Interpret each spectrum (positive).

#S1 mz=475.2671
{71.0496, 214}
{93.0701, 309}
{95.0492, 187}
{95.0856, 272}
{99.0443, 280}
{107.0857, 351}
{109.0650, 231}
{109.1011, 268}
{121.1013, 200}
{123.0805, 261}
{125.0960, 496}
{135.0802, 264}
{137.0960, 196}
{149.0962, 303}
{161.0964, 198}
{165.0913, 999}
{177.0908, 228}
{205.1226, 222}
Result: Fragments with one fitting formula: 165.0913 C10H13O2+, 149.0962 C10H13O+, 137.0960 C9H13O+, 135.0802 C9H11O+, 125.0960 C8H13O+, 123.0805 C8H11O+, 121.1013 C9H13+, 109.1011 C8H13+, 109.0650 C7H9O+, 107.0857 C8H11+, 99.0443 C5H7O2+, 95.0856 C7H11+, 95.0492 C6H7O+, 93.0701 C7H9+, 71.0496 C4H7O+. Tentative formulas, best first: C31H39O2S+ (100% of fragment height); C25H40NaO7+ (100% of fragment height). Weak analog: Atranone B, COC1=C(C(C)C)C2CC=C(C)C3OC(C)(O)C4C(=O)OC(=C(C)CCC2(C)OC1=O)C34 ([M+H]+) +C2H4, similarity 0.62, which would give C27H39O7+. Retention time: 3.7 min.

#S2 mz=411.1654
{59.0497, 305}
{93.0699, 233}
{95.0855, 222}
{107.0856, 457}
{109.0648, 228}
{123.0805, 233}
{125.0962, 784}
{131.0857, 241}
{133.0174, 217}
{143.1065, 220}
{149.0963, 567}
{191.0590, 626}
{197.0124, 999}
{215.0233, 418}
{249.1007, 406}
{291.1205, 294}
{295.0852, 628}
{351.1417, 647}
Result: Fragments with one fitting formula: 149.0963 C10H13O+, 143.1065 C8H15O2+, 131.0857 C10H11+, 125.0962 C8H13O+, 123.0805 C8H11O+, 109.0648 C7H9O+, 107.0856 C8H11+, 95.0855 C7H11+, 93.0699 C7H9+, 59.0497 C3H7O+. Retention time: 3.7 min.

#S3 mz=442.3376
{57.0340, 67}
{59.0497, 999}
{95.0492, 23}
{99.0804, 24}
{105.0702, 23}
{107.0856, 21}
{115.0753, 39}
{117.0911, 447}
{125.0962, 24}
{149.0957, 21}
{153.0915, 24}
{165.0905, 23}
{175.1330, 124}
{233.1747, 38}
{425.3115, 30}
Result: [M+NH4]+ of C21H44O8, probably PPG (7), CC(O)COC(C)COC(C)COC(C)COC(C)COC(C)COC(C)CO. Class: Organooxygen compounds. Confidence 0.71. Retention time: 3.7 min.
Candidates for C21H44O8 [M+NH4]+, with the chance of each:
- PPG (7), CC(O)COC(C)COC(C)COC(C)COC(C)COC(C)COC(C)CO 71%
- CC(O)COCC(C)OCC(C)OCC(C)OCC(C)OCC(C)OCC(C)O 5%
- other 24%
Annotated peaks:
- 175.1330 = C9H19O3+
- 117.0911 = C6H13O2+
- 59.0497 = C3H7O+
- 57.0340 = C3H5O+

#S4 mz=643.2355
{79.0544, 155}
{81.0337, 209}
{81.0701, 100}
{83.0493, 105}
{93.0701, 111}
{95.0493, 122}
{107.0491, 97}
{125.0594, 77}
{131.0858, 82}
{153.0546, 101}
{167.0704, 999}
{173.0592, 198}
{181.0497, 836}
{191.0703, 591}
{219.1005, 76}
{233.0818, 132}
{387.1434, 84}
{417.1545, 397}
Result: Ion C33H39O13+, likely [M+H]+ of C33H38O13; structure open. Class: Furanoid lignans. Confidence 0.87. Retention time: 3.7 min.
Annotated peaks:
- 417.1545 = C22H25O8+
- 387.1434 = C21H23O7+
- 233.0818 = C13H13O4+
- 191.0703 = C11H11O3+
- 181.0497 = C9H9O4+
- 173.0592 = C11H9O2+
- 167.0704 = C9H11O3+
- 153.0546 = C8H9O3+
- 131.0858 = C10H11+
- 125.0594 = C7H9O2+
- 107.0491 = C7H7O+
- 95.0493 = C6H7O+
- 93.0701 = C7H9+
- 83.0493 = C5H7O+
- 81.0701 = C6H9+
- 81.0337 = C5H5O+
- 79.0544 = C6H7+

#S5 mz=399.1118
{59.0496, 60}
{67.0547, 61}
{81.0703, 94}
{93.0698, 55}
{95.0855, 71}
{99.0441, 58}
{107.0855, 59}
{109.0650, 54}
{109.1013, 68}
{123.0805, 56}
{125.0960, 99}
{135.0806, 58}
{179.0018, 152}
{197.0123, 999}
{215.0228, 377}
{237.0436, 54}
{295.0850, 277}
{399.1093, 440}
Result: Fragments with one fitting formula: 135.0806 C9H11O+, 125.0960 C8H13O+, 123.0805 C8H11O+, 109.1013 C8H13+, 109.0650 C7H9O+, 107.0855 C8H11+, 99.0441 C5H7O2+, 95.0855 C7H11+, 93.0698 C7H9+, 81.0703 C6H9+, 67.0547 C5H7+, 59.0496 C3H7O+. Tentative formulas, best first: C18H23O8S+ (90% of fragment height). Retention time: 3.7 min.

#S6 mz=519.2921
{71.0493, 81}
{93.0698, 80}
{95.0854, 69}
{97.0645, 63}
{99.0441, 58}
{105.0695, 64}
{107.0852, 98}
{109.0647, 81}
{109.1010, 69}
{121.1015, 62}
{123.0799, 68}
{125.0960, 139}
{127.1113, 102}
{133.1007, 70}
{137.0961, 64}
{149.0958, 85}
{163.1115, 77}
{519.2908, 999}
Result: Ion C27H44NaO8+, likely [M+Na]+ of C27H44O8; structure open. Confidence 0.75. Retention time: 3.7 min.
Candidates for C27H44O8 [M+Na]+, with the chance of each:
- muristerone a, CC(C)CCC(O)C(C)(O)C1CCC2(O)C3=CC(=O)C4(O)CC(O)C(O)CC4(C)C3C(O)CC12C 7%
- CC(C)(O)CCC(O)C(C)(O)C1CCC2(O)C3=CC(=O)C4(O)CC(O)C(O)CC4(C)C3CCC12C 6%
- Turkesterone, CC(C)(O)CCC(O)C(C)(O)C1CCC2(O)C3=CC(=O)C4CC(O)C(O)CC4(C)C3C(O)CC12C 6%
- other 81%
Annotated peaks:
- 519.2908 = C27H44NaO8+ precursor
- 163.1115 = C11H15O+
- 149.0958 = C10H13O+
- 137.0961 = C9H13O+
- 133.1007 = C10H13+
- 127.1113 = C8H15O+
- 125.0960 = C8H13O+
- 123.0799 = C8H11O+
- 121.1015 = C9H13+
- 109.1010 = C8H13+
- 109.0647 = C7H9O+
- 107.0852 = C8H11+
- 105.0695 = C8H9+
- 99.0441 = C5H7O2+
- 97.0645 = C6H9O+
- 95.0854 = C7H11+
- 93.0698 = C7H9+
- 71.0493 = C4H7O+

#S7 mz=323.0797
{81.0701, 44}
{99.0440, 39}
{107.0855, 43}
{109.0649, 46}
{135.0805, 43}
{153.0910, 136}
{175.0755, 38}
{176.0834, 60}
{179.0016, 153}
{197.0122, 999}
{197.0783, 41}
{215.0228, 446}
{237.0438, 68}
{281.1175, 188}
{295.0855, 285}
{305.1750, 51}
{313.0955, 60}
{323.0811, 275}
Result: Reads as metal adduct ion. A better scan would help confirm this. Confidence 0.62. Retention time: 3.8 min.

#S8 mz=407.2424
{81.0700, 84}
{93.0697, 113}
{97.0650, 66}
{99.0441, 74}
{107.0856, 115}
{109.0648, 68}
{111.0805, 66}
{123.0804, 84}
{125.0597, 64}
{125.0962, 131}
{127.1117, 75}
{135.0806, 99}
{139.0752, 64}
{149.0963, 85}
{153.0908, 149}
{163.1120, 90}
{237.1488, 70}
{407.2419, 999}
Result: Tentative formulas, best first: C23H35O6+ (100% of fragment height). The first would be C23H34O6 as [M+H]+. Assuming C23H35O6+: fragments: 237.1488 C14H21O3+, 163.1120 C11H15O+, 153.0908 C9H13O2+, 149.0963 C10H13O+, 139.0752 C8H11O2+, 135.0806 C9H11O+, 127.1117 C8H15O+, 125.0962 C8H13O+, 125.0597 C7H9O2+, 123.0804 C8H11O+, 111.0805 C7H11O+, 109.0648 C7H9O+, 107.0856 C8H11+, 99.0441 C5H7O2+, 97.0650 C6H9O+, 93.0697 C7H9+, 81.0700 C6H9+. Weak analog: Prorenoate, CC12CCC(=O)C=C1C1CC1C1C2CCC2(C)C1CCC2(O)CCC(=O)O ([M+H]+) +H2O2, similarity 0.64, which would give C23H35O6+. Retention time: 3.8 min.

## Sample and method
Source: Homo sapiens
Instrument: Q Exactive
Treatment: bacteriophage therapy with antibiotics
Extract: methanol-water (4:1)
Clinical group: Staphylococcus aureus device infection
Material: saliva swab
Time: day 32
Method: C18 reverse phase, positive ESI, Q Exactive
Project: Bacteriophage
